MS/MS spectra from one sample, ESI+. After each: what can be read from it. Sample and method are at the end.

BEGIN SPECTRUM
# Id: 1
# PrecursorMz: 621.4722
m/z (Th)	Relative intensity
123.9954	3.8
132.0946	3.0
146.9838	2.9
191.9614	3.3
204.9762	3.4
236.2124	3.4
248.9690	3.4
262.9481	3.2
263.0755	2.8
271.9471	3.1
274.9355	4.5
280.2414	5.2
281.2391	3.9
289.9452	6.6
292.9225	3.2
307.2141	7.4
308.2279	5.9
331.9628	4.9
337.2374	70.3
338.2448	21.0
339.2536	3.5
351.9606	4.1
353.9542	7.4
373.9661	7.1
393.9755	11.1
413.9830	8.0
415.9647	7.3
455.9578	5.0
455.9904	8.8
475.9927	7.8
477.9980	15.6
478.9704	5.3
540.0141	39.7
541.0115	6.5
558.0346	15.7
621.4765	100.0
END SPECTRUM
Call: Best ion formula, uncertain: C35H66NaO7+. A better scan would help confirm this. Retention 505 s.

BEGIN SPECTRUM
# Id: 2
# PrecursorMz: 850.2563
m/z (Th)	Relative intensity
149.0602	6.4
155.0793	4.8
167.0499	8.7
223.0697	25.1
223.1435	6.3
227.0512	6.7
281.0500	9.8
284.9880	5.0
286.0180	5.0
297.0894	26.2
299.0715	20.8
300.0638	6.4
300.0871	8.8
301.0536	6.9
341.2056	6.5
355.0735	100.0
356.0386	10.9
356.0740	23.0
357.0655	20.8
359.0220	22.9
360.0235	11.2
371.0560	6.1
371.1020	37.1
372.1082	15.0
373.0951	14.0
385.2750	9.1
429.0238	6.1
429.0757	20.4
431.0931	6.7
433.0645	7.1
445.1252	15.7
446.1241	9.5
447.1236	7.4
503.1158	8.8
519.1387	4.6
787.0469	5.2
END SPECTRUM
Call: Reads as siloxane background ion. A better scan would help confirm this. (p = 0.93). Retention 643 s.

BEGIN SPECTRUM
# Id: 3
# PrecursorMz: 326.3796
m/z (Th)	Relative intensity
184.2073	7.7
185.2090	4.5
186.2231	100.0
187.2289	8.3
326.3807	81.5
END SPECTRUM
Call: Tentatively Didecyl-dimethylammonium, CCCCCCCCCC[N+](C)(C)CCCCCCCCCC or a related isomer (C22H48N, [M]+). A better scan would help confirm this. (p = 0.60). Retention 566 s.
Fragment ions: 184.2073: C12H26N+; 186.2231: C12H28N+; 326.3807: precursor
Chance of each structure for C22H48N [M]+: 60% Didecyl-dimethylammonium, CCCCCCCCCC[N+](C)(C)CCCCCCCCCC; 40% not listed

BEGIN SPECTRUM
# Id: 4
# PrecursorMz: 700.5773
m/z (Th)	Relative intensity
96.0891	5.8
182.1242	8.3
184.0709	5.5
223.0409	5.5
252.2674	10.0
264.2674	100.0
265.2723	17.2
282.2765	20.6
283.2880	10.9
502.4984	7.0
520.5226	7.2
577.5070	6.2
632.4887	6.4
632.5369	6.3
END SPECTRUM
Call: A weak lead: HexCer 34:1;O2, C40H77NO8, [M+H]+. (p = 0.59). Retention 636 s.
Fragment ions: 252.2674: C17H34N+; 264.2674: C18H34N+; 282.2765: C18H36NO+; 502.4984: C34H64NO+; 577.5070: C33H69O7+

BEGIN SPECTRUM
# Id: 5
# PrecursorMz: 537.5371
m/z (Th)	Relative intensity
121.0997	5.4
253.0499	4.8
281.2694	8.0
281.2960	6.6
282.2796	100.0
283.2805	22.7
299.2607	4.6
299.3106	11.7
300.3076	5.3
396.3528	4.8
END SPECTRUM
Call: Tentatively N-[2-(hexadecanoylamino)ethyl]hexadecanamide, CCCCCCCCCCCCCCCC(=O)NCCNC(=O)CCCCCCCCCCCCCCC or a related isomer (C34H68N2O2, [M+H]+). (p = 0.67). Retention 606 s.
Fragment ions: 121.0997: C9H13+; 281.2960: C18H37N2+; 282.2796: C18H36NO+
Chance of each structure for C34H68N2O2 [M+H]+: 67% N-[2-(hexadecanoylamino)ethyl]hexadecanamide, CCCCCCCCCCCCCCCC(=O)NCCNC(=O)CCCCCCCCCCCCCCC; 33% not listed

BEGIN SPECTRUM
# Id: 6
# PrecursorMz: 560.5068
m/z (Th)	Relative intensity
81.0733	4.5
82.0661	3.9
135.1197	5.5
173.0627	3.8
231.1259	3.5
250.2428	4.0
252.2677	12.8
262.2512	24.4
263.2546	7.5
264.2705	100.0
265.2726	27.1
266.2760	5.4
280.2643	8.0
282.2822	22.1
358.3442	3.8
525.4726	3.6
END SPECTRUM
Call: C36H66NO3+; most likely C36H65NO3 as [M+H]+. No structure assigned. (p = 0.79). Retention 630 s.
Fragment ions: 252.2677: C17H34N+; 262.2512: C18H32N+; 264.2705: C18H34N+; 280.2643: C18H34NO+; 282.2822: C18H36NO+

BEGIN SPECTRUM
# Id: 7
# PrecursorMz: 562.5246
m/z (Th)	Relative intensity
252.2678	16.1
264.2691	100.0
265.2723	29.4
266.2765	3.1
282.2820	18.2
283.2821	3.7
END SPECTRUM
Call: A weak lead: Cer 36:3;O2, C36H67NO3, [M+H]+. (p = 0.57). Retention 664 s.
Fragment ions: 252.2678: C17H34N+; 264.2691: C18H34N+; 282.2820: C18H36NO+

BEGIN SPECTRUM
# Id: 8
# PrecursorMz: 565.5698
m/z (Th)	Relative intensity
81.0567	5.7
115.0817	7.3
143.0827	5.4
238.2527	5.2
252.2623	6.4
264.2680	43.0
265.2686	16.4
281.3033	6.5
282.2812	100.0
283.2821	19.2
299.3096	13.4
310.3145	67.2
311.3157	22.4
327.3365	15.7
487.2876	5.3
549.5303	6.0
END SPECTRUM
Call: Tentatively N-[2-(hexadecanoylamino)ethyl]octadecanamide, CCCCCCCCCCCCCCCCCC(=O)NCCNC(=O)CCCCCCCCCCCCCCC or a related isomer (C36H72N2O2, [M+H]+). (p = 0.69). Retention 605 s.
Fragment ions: 143.0827: C6H11N2O2+; 238.2527: C16H32N+; 264.2680: C18H34N+; 282.2812: C18H36NO+; 327.3365: C20H43N2O+; 549.5303: C35H69N2O2+
Chance of each structure for C36H72N2O2 [M+H]+: 69% N-[2-(hexadecanoylamino)ethyl]octadecanamide, CCCCCCCCCCCCCCCCCC(=O)NCCNC(=O)CCCCCCCCCCCCCCC; 31% not listed

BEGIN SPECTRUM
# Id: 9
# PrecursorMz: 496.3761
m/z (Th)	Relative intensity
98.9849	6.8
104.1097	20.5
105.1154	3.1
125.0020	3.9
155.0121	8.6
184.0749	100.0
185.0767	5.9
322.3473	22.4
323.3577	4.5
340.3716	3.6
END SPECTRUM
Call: Ion formula C25H55NO6P+; adduct and structure open. A better scan would help confirm this. Retention 492 s.

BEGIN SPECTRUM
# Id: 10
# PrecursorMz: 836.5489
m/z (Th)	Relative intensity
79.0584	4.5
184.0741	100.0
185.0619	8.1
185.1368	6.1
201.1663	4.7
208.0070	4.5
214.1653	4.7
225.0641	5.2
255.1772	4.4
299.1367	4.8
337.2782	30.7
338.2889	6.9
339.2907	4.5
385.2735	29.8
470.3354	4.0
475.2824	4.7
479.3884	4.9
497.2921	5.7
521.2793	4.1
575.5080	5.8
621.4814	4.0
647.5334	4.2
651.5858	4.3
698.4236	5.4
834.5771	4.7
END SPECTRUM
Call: Probably PS 40:6, C46H78NO10P, as [M+H]+. (p = 0.90). Retention 519 s.
Fragment ions: 339.2907: C21H39O3+; 475.2824: C24H44O7P+; 575.5080: C37H67O4+

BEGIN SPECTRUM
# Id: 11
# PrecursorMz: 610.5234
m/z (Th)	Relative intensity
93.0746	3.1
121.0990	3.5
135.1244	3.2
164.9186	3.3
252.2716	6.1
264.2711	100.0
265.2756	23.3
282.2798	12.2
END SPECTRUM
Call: Probably Cer 40:7;O2, C40H67NO3, as [M+H]+. (p = 0.79). Retention 634 s.
Fragment ions: 264.2711: C18H34N+; 282.2798: C18H36NO+

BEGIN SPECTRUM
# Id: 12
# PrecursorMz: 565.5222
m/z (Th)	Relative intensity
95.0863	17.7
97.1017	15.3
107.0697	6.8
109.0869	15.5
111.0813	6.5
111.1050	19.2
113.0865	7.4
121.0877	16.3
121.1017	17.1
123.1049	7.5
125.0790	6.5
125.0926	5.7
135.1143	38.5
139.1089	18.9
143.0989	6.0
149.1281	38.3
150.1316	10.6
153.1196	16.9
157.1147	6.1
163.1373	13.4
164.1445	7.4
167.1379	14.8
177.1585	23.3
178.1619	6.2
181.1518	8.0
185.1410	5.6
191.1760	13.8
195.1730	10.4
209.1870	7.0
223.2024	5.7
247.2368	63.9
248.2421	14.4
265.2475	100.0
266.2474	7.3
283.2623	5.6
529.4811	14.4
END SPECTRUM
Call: Best ion formula, uncertain: C36H69O4+. Much of the strong signal is not assigned to this ion. Retention 529 s.

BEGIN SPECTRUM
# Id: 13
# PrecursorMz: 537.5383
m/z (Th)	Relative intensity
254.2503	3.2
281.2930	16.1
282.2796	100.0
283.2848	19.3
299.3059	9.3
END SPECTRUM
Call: Tentatively N-[2-(hexadecanoylamino)ethyl]hexadecanamide, CCCCCCCCCCCCCCCC(=O)NCCNC(=O)CCCCCCCCCCCCCCC or a related isomer (C34H68N2O2, [M+H]+). (p = 0.68). Retention 610 s.
Fragment ions: 281.2930: C18H37N2+; 282.2796: C18H36NO+; 299.3059: C18H39N2O+
Chance of each structure for C34H68N2O2 [M+H]+: 68% N-[2-(hexadecanoylamino)ethyl]hexadecanamide, CCCCCCCCCCCCCCCC(=O)NCCNC(=O)CCCCCCCCCCCCCCC; 32% not listed

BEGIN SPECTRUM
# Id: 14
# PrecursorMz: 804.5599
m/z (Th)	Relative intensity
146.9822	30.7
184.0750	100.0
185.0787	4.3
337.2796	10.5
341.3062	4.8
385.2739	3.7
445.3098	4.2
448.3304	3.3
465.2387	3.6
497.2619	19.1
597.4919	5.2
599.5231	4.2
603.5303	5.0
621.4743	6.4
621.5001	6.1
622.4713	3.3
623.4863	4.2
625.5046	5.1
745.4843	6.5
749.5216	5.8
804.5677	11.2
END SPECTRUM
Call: C46H79NO8P+; most likely C46H78NO8P as [M+H]+. No structure assigned. (p = 0.76). Retention 512 s.
Fragment ions: 146.9822: C4H4O4P+; 341.3062: C21H41O3+; 445.3098: C24H46O5P+; 497.2619: C26H42O7P+; 597.4919: C39H65O4+; 745.4843: C43H70O8P+

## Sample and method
Species: Mus musculus
Acquired on: maXis
Background: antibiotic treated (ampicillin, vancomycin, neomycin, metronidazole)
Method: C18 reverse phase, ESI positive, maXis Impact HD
Extract: methanol-water (7:3)
Health: healthy
Material: jejunum
Treatment: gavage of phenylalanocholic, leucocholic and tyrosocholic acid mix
Data set: Antibiotic Mice All Tissue
